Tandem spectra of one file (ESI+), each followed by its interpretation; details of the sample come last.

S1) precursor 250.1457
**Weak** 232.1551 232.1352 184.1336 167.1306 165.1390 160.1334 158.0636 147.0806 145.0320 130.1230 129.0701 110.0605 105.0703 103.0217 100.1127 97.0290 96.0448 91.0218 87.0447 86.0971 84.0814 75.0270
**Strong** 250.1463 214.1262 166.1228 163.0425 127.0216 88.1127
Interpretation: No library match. No confident formula. Losses from the precursor: H2O to 232.1352. By mass alone: 130.1230 C7H16NO+, 129.0701 C10H9+, 110.0605 C6H8NO+, 105.0703 C8H9+, 100.1127 C6H14N+, 97.0290 C5H5O2+, 96.0448 C5H6NO+, 88.1127 C5H14N+, 87.0447 C4H7O2+, 86.0971 C5H12N+, 84.0814 C5H10N+. tR 3.0 min.

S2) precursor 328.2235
**Weak** 328.2231 [C16H30N3O4+ precursor] 229.1549 215.1393 213.1600 [C11H21N2O2+] 211.0965 195.1012 166.0499 139.1232 120.0812 84.0815
**Strong** 185.1652 [C10H21N2O+] 116.0710 [C5H10NO2+] 86.0971 [C5H12N+]
Interpretation: [M+H]+ of C16H29N3O4; a weak lead is Leu-Val-Pro, CC(C)CC(N)C(=O)NC(C(=O)N1CCCC1C(=O)O)C(C)C or something close to it. Class: Carboxylic acids and derivatives. (p = 0.52). tR 3.0 min.
Structure candidates for C16H29N3O4 [M+H]+, most likely first: Ile-Val-Pro, CCC(C)C(N)C(=O)NC(C(=O)N1CCCC1C(=O)O)C(C)C (10%); Val-Ile-Pro, CCC(C)C(NC(=O)C(N)C(C)C)C(=O)N1CCCC1C(=O)O (8%); Leu-Val-Pro, CC(C)CC(N)C(=O)NC(C(=O)N1CCCC1C(=O)O)C(C)C (6%); Val-Leu-Pro, CC(C)CC(NC(=O)C(N)C(C)C)C(=O)N1CCCC1C(=O)O (4%); other (72%)

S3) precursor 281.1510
**Weak** 263.1827 263.1398 219.1502 181.0610 [C8H9N2O3+] 168.0657 167.0819 163.0504 [C8H7N2O2+] 158.1180 150.0552 [C8H8NO2+] 123.0556 122.0602 120.0810 116.0709 114.0920 110.0605 [C6H8NO+] 98.0969 96.0450 [C5H6NO+] 89.0416 88.1127 86.0962 [C5H12N+] 84.0806 81.0704
**Strong** 281.1505 [C14H21N2O4+ precursor] 235.1444 [C13H19N2O2+ (loss of CH2O2)]
Interpretation: Tentative composition C14H21N2O4+. This scan alone may not settle the call. (p = 0.54). tR 3.0 min.

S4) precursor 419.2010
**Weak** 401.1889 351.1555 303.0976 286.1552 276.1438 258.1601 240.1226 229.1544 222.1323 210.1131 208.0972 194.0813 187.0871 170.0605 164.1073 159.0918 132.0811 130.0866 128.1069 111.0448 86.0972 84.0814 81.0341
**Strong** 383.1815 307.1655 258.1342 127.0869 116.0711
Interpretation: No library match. Candidate ion formulas, none certain: C18H31N2O9+, score 0.18. Losses from the precursor: 2 H2O to 383.1815. By mass alone: 164.1073 C10H14NO+, 159.0918 C10H11N2+, 132.0811 C9H10N+, 130.0866 C6H12NO2+, 127.0869 C6H11N2O+, 116.0711 C5H10NO2+, 111.0448 C6H7O2+, 86.0972 C5H12N+, 84.0814 C5H10N+, 81.0341 C5H5O+. tR 3.0 min.

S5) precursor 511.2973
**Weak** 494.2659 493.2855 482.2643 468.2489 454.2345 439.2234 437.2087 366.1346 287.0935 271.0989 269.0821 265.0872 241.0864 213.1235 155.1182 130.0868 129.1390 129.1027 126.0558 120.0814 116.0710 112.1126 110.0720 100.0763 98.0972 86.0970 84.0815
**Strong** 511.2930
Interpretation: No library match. Candidate ion formulas, none certain: C33H39N2O3+, score 0.29. By mass alone: 155.1182 C8H15N2O+, 130.0868 C6H12NO2+, 129.1390 C7H17N2+, 129.1027 C6H13N2O+, 126.0558 C6H8NO2+, 120.0814 C8H10N+, 116.0710 C5H10NO2+, 112.1126 C7H14N+, 100.0763 C5H10NO+, 98.0972 C6H12N+, 86.0970 C5H12N+, 84.0815 C5H10N+. tR 3.1 min.

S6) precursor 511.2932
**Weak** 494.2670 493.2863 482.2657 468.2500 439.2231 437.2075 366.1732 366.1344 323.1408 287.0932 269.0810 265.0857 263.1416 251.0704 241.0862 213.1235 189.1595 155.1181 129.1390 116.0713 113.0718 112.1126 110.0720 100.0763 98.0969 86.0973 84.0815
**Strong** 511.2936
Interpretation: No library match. Candidate ion formulas, none certain: C28H39N4O5+, score 0.46. Losses from the precursor: NH3 to 494.2670. By mass alone: 129.1390 C7H17N2+, 116.0713 C5H10NO2+, 113.0718 C5H9N2O+, 112.1126 C7H14N+, 100.0763 C5H10NO+, 98.0969 C6H12N+, 86.0973 C5H12N+, 84.0815 C5H10N+. tR 3.1 min.

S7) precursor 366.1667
**Weak** 348.1547 [C17H22N3O5+ (loss of H2O)] 305.1416 269.1097 236.1279 [C13H18NO3+] 229.1186 [C10H17N2O4+] 210.1132 [C11H16NO3+] 207.1131 [C11H15N2O2+] 186.0908 [C12H12NO+] 185.0838 184.0972 [C9H14NO3+] 154.0864 [C8H12NO2+] 138.0552 [C7H8NO2+] 129.1026 [C6H13N2O+] 126.1280 [C8H16N+] 120.0810 [C8H10N+] 116.0711 [C5H10NO2+] 110.0717 [C5H8N3+] 103.0549 [C8H7+] 95.0493 [C6H7O+] 93.0706 [C7H9+] 91.0548 [C7H7+] 86.0971 [C5H12N+] 84.0815 [C5H10N+] 84.0450 [C4H6NO+]
**Strong** 366.1667 [C17H24N3O6+ precursor] 246.1128 [C14H16NO3+] 121.0652 [C8H9O+] 120.0448 [C7H6NO+]
Interpretation: Tentative composition C17H24N3O6+. This spectrum alone may not be enough to confirm it. (p = 0.62). tR 3.2 min.

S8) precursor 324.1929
**Weak** 279.1497 260.1760 [C15H22N3O+ (loss of CH2O2 + H2O)] 207.1129 194.1126 179.1181 [C10H15N2O+] 177.1388 [C11H17N2+] 163.1231 [C10H15N2+] 162.1152 147.0916 131.0529 116.0710 107.0608 86.0971 84.0815
**Strong** 324.1923 [C16H26N3O4+ precursor] 306.1815 [C16H24N3O3+ (loss of H2O)] 161.1075 [C10H13N2+]
Interpretation: Tentative composition C16H26N3O4+. Class: Carboxylic acids and derivatives. This scan alone may not settle the call. (p = 0.87). tR 3.2 min.

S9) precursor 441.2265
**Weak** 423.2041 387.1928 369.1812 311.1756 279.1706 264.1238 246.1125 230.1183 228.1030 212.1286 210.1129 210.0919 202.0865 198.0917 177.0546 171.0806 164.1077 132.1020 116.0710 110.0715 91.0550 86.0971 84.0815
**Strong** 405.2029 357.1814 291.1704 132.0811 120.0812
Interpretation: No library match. No confident formula. By mass alone: 164.1077 C10H14NO+, 132.0811 C9H10N+, 120.0812 C8H10N+, 116.0710 C5H10NO2+, 110.0715 C5H8N3+, 91.0550 C7H7+, 86.0971 C5H12N+, 84.0815 C5H10N+. tR 3.3 min.

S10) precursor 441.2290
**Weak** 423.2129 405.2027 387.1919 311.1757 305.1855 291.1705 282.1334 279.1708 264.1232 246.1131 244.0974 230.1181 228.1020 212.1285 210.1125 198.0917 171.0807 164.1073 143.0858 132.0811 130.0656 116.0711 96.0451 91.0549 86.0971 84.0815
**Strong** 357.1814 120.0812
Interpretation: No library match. No confident formula. By mass alone: 164.1073 C10H14NO+, 132.0811 C9H10N+, 120.0812 C8H10N+, 86.0971 C5H12N+. tR 3.4 min.

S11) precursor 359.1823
**Weak** 359.1778 [C16H27N2O7+ precursor] 341.2039 323.1964 313.2115 295.1656 [C15H23N2O4+ (loss of CH2O2 + H2O)] 281.1863 249.1597 228.0871 [C10H14NO5+] 210.0762 [C10H12NO4+] 164.0710 [C9H10NO2+] 154.0865 [C8H12NO2+] 138.0915 [C8H12NO+] 138.0551 136.0760 [C8H10NO+] 132.1024 130.0865 128.0710 126.0916 117.0745 116.0711 [C5H10NO2+] 87.1003 86.0971 [C5H12N+] 84.0815 [C5H10N+]
**Strong** 341.1713 [C16H25N2O6+ (loss of H2O)] 313.1764 [C15H25N2O5+ (loss of CH2O2)] 214.1077 [C10H16NO4+] 200.0922 [C9H14NO4+] 182.0815 [C9H12NO3+]
Interpretation: Tentative composition C16H27N2O7+. (p = 0.54). tR 3.4 min.

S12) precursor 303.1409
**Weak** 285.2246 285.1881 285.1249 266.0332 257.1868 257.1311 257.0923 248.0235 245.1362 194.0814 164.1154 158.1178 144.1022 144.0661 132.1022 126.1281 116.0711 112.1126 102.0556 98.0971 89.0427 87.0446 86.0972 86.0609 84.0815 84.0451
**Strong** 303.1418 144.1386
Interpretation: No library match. No confident formula. By mass alone: 86.0972 C5H12N+, 84.0815 C5H10N+. tR 3.4 min.

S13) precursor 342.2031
**Weak** 342.2026 [C16H28N3O5+ precursor] 312.1916 307.1753 209.1648 199.1811 [C11H23N2O+] 197.1286 181.1337 173.0922 [C7H13N2O3+] 170.1176 169.1337 [C9H17N2O+] 158.1176 140.1071 [C8H14NO+] 133.0861 [C6H13O3+] 127.0868 127.0504 114.1281 [C7H16N+] 113.0601 [C6H9O2+] 100.1126 99.0558 [C4H7N2O+] 89.0603 [C4H9O2+] 87.0447 86.0970 [C5H12N+]
**Strong** 255.1704 [C13H23N2O3+ (loss of C3H5NO2)] 227.1391 [C11H19N2O3+] 199.1442 [C10H19N2O2+] 142.1228 [C8H16NO+] 116.0710 [C5H10NO2+] 112.1125 [C7H14N+]
Interpretation: C16H28N3O5+; most likely C16H27N3O5 as [M+H]+. No structure assigned. (p = 0.77). tR 3.4 min.

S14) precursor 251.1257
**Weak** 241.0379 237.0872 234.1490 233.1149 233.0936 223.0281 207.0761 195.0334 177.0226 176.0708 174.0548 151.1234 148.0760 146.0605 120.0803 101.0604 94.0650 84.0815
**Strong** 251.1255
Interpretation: C12H20NaO4+; most likely C12H20O4 as [M+Na]+. No structure assigned. tR 3.5 min.

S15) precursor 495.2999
**Weak** 478.2711 [C28H36N3O4+ (loss of NH3)] 477.2346 466.2708 [C27H36N3O4+ (loss of CH3N)] 459.2303 452.2553 [C26H34N3O4+ (loss of C2H5N)] 438.2389 [C25H32N3O4+ (loss of C3H7N)] 421.2128 [C25H29N2O4+ (loss of C3H10N2)] 368.1861 [C22H26NO4+] 352.1877 350.1749 [C22H24NO3+] 334.1766 [C17H24N3O4+] 324.1600 [C20H22NO3+] 316.1650 [C17H22N3O3+] 271.0965 [C16H15O4+] 253.0862 [C16H13O3+] 225.0916 [C15H13O2+] 213.0913 [C14H13O2+] 155.1181 [C8H15N2O+] 129.1390 [C7H17N2+] 116.0711 [C5H10NO2+] 113.0716 [C5H9N2O+] 112.1126 [C7H14N+] 110.0718 [C5H8N3+] 100.0763 [C5H10NO+] 98.0970 [C6H12N+] 86.0972 [C5H12N+] 84.0815 [C5H10N+]
**Strong** 495.2988 [C28H39N4O4+ precursor]
Interpretation: C28H39N4O4+; most likely C28H38N4O4 as [M+H]+. No structure assigned. Class: Macrolactams. This scan alone may not settle the call. (p = 0.88). tR 3.5 min.
Structure candidates for C28H38N4O4 [M+H]+, most likely first: O=C1CC2NCCCNCCCCN(CCCN1)C(=O)CCc1ccc(O)c(c1)Oc1ccc2cc1 (in silico) (15%); other (85%)

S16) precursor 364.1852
**Weak** 304.2010 267.1682 [C12H24N2NaO3+ (loss of C4H3NO2)] 267.1334 265.1448 251.1013 236.0785 235.1890 234.1855 221.1651 [C13H21N2O+] 221.1290 [C12H17N2O2+] 212.0923 189.0661 [C10H9N2O2+] 168.0654 138.0532 [C5H9NNaO2+] 130.0868 126.0552 123.0446 120.0812 [C8H10N+] 117.0700 116.0711 [C5H10NO2+] 114.0552 98.0220 86.0972 [C5H12N+] 84.0815 [C5H10N+]
**Strong** 364.1848 [C16H27N3NaO5+ precursor] 334.1741 [C15H25N3NaO4+ (loss of CH2O)] 237.1212 [C10H18N2NaO3+] 195.0744 [C7H12N2NaO3+]
Interpretation: Tentative composition C16H27N3NaO5+. (p = 0.66). tR 3.6 min.

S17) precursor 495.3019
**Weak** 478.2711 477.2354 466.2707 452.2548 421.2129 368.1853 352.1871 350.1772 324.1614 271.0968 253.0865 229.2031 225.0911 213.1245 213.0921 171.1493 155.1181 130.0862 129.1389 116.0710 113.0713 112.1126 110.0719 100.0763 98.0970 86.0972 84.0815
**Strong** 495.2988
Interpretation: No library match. No confident formula. By mass alone: 155.1181 C8H15N2O+, 129.1389 C7H17N2+, 116.0710 C5H10NO2+, 113.0713 C5H9N2O+, 112.1126 C7H14N+, 100.0763 C5H10NO+, 98.0970 C6H12N+, 86.0972 C5H12N+, 84.0815 C5H10N+. tR 3.6 min.

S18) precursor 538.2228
**Weak** 441.2389 [C25H33N2O5+ (loss of H3NO3S)] 387.1910 310.2126 [C16H28N3O3+] 302.0694 294.2178 [C16H28N3O2+] 293.1862 [C16H25N2O3+] 292.2021 [C16H26N3O2+] 277.1912 [C16H25N2O2+] 276.2072 239.1391 223.1444 221.1286 [C12H17N2O2+] 220.1334 [C13H18NO2+] 205.1337 165.0549 [C9H9O3+] 149.0600 123.0442 112.1125 107.0495 84.0815
**Strong** 458.2655 [C25H36N3O5+ (loss of SO3)] 222.1127 [C12H16NO3+] 206.1178 [C12H16NO2+]
Interpretation: C25H36N3O8S+; most likely C25H35N3O8S as [M+H]+. No structure assigned. (p = 0.85). tR 3.6 min.

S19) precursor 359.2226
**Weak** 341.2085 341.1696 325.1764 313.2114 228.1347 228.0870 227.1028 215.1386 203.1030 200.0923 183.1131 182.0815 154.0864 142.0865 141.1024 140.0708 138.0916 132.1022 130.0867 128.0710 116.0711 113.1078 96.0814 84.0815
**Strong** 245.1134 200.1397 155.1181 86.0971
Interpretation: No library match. No confident formula. By mass alone: 155.1181 C8H15N2O+, 142.0865 C7H12NO2+, 140.0708 C7H10NO2+, 138.0916 C8H12NO+, 132.1022 C6H14NO2+, 130.0867 C6H12NO2+, 128.0710 C6H10NO2+, 116.0711 C5H10NO2+, 113.1078 C6H13N2+, 96.0814 C6H10N+, 86.0971 C5H12N+, 84.0815 C5H10N+. tR 3.6 min.

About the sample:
Organism or sample type: Mus musculus
Acquired on: Q Exactive
Study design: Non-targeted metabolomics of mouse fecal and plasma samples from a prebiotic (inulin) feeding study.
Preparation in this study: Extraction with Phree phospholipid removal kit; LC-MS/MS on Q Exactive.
Extract: Phree phospholipid removal kit
Material: feces
Treatment: inulin prebiotic
Study: Plasma and Fecal Samples
